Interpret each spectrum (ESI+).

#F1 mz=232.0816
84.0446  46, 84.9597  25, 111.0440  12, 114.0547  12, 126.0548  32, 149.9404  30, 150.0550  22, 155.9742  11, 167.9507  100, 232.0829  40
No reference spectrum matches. Formula: undetermined. Fragments with one fitting formula: 114.0547 C5H8NO2+, 84.0446 C4H6NO+. Possible markers: 84.0446 (glutamate or glutamine fragment). RT 199 s.

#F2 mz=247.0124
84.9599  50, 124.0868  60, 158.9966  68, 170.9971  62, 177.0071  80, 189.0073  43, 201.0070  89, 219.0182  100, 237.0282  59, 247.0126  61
Likely metal adduct ion. RT 231 s.

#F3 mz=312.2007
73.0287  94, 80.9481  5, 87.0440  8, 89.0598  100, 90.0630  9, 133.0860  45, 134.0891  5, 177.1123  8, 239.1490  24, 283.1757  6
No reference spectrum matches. Formula candidates: C13H30NO7+ 0.32. Fragments with one fitting formula: 89.0598 C4H9O2+, 87.0440 C4H7O2+, 73.0287 C3H5O2+. Possible markers: 89.0598 (polyethylene glycol unit). RT 264 s.

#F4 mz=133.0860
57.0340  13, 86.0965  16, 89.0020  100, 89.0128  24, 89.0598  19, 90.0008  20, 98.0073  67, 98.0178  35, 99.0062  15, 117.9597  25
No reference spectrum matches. Formula: undetermined. Fragments with one fitting formula: 89.0598 C4H9O2+, 57.0340 C3H5O+. Possible markers: 89.0598 (polyethylene glycol unit). RT 280 s.

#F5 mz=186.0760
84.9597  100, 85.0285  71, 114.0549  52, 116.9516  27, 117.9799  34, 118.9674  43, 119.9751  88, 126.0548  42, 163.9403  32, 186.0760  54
Tentative composition C8H12NO4+. This ion alone may not settle the call. Some main peaks are unassigned, so the spectrum may be mixed. RT 369 s.

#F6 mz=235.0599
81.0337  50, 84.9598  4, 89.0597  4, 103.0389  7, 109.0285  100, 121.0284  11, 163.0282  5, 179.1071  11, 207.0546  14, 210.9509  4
Tentatively Cirsiumaldehyde, O=Cc1ccc(COCc2ccc(C=O)o2)o1 or a related isomer (C12H10O5, [M+H]+). RT 411 s.
Annotated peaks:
  121.0284: C7H5O2+
  109.0285: C6H5O2+
  103.0389: C4H7O3+
  81.0337: C5H5O+
Candidates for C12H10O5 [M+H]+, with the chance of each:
  Cirsiumaldehyde, O=Cc1ccc(COCc2ccc(C=O)o2)o1, p=0.28
  something else, p=0.72

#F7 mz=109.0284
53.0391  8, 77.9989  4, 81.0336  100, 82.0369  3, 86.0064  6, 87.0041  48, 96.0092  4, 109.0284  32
Composition C6H5O2+; not identified further. RT 416 s.
Annotated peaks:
  109.0284: precursor
  81.0336: C5H5O+ loss of CO
  53.0391: C4H5+ loss of C2O2
Candidates, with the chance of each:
  5-Hydroxymethyl-2-furancarboxaldehyde, O=Cc1ccc(CO)o1 as [M+H-H2O]+, p=0.30
  1,4-benzoquinone, O=C1C=CC(=O)C=C1 as [M+H]+, p=0.10
  1,2-Benzoquinone, O=C1C=CC=CC1=O as [M+H]+, p=0.06
  something else, p=0.54

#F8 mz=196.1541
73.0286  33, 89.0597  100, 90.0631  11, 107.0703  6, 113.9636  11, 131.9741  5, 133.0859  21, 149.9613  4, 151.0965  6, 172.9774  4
Tentatively 2-[2-(2-Ethoxyethoxy)ethoxy]ethanol, CCOCCOCCOCCO or a related isomer (C8H18O4, [M+NH4]+). This scan alone may not settle the call. RT 425 s.
Annotated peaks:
  151.0965: C6H15O4+ loss of C2H7N
  107.0703: C4H11O3+ loss of C4H11NO
  89.0597: C4H9O2+
  73.0286: C3H5O2+
Candidates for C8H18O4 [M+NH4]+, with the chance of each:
  2-[2-(2-Ethoxyethoxy)ethoxy]ethanol, CCOCCOCCOCCO, p=0.42
  something else, p=0.58

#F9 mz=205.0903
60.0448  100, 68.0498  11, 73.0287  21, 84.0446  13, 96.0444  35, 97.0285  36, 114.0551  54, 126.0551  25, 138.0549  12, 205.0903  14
Likely formula C8H15NO6 ([M+H-H2O]+, ion C8H14NO5+). Likely class: Organooxygen compounds. What was isolated is the M+1 isotope of that ion. RT 449 s.

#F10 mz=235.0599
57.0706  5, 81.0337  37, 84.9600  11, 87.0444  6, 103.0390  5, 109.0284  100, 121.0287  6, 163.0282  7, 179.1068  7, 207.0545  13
Tentatively Cirsiumaldehyde, O=Cc1ccc(COCc2ccc(C=O)o2)o1 or a related isomer (C12H10O5, [M+H]+). RT 461 s.
Annotated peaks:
  121.0287: C7H5O2+
  109.0284: C6H5O2+
  103.0390: C4H7O3+
  87.0444: C4H7O2+
  81.0337: C5H5O+
Candidates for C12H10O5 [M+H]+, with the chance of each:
  Cirsiumaldehyde, O=Cc1ccc(COCc2ccc(C=O)o2)o1, p=0.28
  something else, p=0.72

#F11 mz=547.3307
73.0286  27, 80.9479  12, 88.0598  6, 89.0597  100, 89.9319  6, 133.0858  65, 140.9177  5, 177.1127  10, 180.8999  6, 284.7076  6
Likely dodecaethylene glycol, OCCOCCOCCOCCOCCOCCOCCOCCOCCOCCOCCOCCO or a close isomer (C24H50O13, [M+H]+). Likely class: Organooxygen compounds. RT 465 s.
Annotated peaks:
  177.1127: C8H17O4+
  89.0597: C4H9O2+
  73.0286: C3H5O2+
Candidates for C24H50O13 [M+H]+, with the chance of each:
  dodecaethylene glycol, OCCOCCOCCOCCOCCOCCOCCOCCOCCOCCOCCOCCO, p=0.40
  something else, p=0.60

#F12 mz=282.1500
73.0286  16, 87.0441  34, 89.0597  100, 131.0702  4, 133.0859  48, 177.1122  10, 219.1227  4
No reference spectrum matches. Formula: undetermined. Fragments with one fitting formula: 89.0597 C4H9O2+, 87.0441 C4H7O2+, 73.0286 C3H5O2+. Possible markers: 89.0597 (polyethylene glycol unit). RT 504 s.

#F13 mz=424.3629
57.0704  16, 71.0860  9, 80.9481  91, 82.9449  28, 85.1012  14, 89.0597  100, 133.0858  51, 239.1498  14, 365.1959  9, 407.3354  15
Tentatively Laureth-5, CCCCCCCCCCCCOCCOCCOCCOCCOCCO or a related isomer (C22H46O6, [M+NH4]+). Likely class: Organooxygen compounds. This scan alone may not settle the call. RT 550 s.
Annotated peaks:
  407.3354: C22H47O6+ loss of NH3
  239.1498: C10H23O6+
  85.1012: C6H13+
  71.0860: C5H11+
  57.0704: C4H9+
Candidates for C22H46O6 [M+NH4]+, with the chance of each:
  Laureth-5, CCCCCCCCCCCCOCCOCCOCCOCCOCCO, p=0.64
  CCCCCCC(C)CCCCOCCOCCOCCOCCOCCO, p=0.03
  CCCCCCCC(C)CCCOCCOCCOCCOCCOCCO, p=0.03
  something else, p=0.30

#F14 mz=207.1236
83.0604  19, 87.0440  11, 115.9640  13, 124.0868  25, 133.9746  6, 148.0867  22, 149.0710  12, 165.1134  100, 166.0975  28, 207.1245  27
Likely formula C10H14N4O ([M+H]+, ion C10H15N4O+). RT 577 s.
Annotated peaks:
  207.1245: precursor
  166.0975: C8H12N3O+ loss of C2H3N
  165.1134: C8H13N4+ loss of C2H2O
  149.0710: C8H9N2O+ loss of C2H6N2
  148.0867: C8H10N3+ loss of C2H5NO
  124.0868: C6H10N3+ loss of C4H5NO
  83.0604: C4H7N2+

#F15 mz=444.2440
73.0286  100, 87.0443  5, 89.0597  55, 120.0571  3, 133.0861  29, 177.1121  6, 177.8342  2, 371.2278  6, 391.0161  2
Likely formula C18H34O11 ([M+NH4]+, ion C18H38NO11+). Likely class: Carboxylic acids and derivatives. RT 583 s.
Annotated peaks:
  371.2278: C16H35O9+ loss of C2H3NO2
  177.1121: C8H17O4+
  89.0597: C4H9O2+
  87.0443: C4H7O2+
  73.0286: C3H5O2+
Candidates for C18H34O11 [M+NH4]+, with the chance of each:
  O=C(O)CCOCCOCCOCCOCCOCCOCCOCCC(=O)O, p=0.15
  O=COCCOCCOCCOCCOCCOCCOCCOCCOC=O (in silico), p=0.14
  something else, p=0.71

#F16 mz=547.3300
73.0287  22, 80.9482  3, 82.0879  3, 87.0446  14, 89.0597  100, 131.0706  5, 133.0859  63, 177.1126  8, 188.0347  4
Likely dodecaethylene glycol, OCCOCCOCCOCCOCCOCCOCCOCCOCCOCCOCCOCCO or a close isomer (C24H50O13, [M+H]+). Likely class: Organooxygen compounds. RT 599 s.
Annotated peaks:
  177.1126: C8H17O4+
  131.0706: C6H11O3+
  89.0597: C4H9O2+
  87.0446: C4H7O2+
  73.0287: C3H5O2+
Candidates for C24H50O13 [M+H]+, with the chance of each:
  dodecaethylene glycol, OCCOCCOCCOCCOCCOCCOCCOCCOCCOCCOCCOCCO, p=0.41
  something else, p=0.59

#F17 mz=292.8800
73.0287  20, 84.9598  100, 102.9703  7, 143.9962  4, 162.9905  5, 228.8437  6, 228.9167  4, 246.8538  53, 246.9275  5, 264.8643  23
Likely inorganic or metal-containing ion. RT 614 s.

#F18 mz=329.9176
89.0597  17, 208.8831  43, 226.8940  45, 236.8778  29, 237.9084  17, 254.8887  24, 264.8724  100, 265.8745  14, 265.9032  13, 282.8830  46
Likely inorganic or metal-containing ion. RT 627 s.

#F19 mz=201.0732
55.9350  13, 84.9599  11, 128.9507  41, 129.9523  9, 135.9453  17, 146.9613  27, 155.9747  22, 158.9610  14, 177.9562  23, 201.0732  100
Likely inorganic or metal-containing ion. RT 662 s.

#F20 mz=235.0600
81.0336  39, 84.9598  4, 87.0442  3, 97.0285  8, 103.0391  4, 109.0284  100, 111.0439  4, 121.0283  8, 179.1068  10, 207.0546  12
Tentatively Cirsiumaldehyde, O=Cc1ccc(COCc2ccc(C=O)o2)o1 or a related isomer (C12H10O5, [M+H]+). RT 682 s.
Annotated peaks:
  121.0283: C7H5O2+
  109.0284: C6H5O2+
  103.0391: C4H7O3+
  97.0285: C5H5O2+
  81.0336: C5H5O+
Candidates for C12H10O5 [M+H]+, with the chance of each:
  Cirsiumaldehyde, O=Cc1ccc(COCc2ccc(C=O)o2)o1, p=0.28
  something else, p=0.72

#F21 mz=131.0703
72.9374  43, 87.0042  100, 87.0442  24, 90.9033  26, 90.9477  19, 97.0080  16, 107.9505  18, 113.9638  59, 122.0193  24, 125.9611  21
Tentative composition C6H11O3+. This spectrum alone may not be enough to confirm it. Some main peaks are unassigned, so the spectrum may be mixed. RT 707 s.

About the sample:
Acquired on: Q Exactive
This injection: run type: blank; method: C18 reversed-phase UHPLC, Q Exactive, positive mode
Title: EMP 500 Metabolomics
